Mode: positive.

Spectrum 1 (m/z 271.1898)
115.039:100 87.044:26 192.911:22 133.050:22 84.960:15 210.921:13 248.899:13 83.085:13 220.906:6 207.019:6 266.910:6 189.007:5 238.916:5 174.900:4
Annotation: Ion C15H27O4+, likely [M+H]+ of C15H26O4; structure open. Confidence 0.79. RT = 5.9 min.
Assigned peaks: 83.085 C6H11+; 87.044 C4H7O2+; 115.039 C5H7O3+; 133.050 C5H9O4+
Structure candidates for C15H26O4 [M+H]+, most likely first: CC1CCC(C(C)C)C(OC(=O)CCCC(=O)O)C1: 13%; CCC(=O)OCC(=O)OC(C)C1CCCC(C)(C)C1: 3%; other: 84%

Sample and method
Species: Homo sapiens
Mass spectrometer: Q Exactive
Study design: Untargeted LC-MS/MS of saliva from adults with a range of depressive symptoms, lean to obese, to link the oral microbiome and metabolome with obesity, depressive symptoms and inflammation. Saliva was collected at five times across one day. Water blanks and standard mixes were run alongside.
Time: 16:00 h
Extract: 80% methanol
Material: saliva
Dataset: SEED - Saliva Dataset
Tags: saliva, human, SEED
Accession: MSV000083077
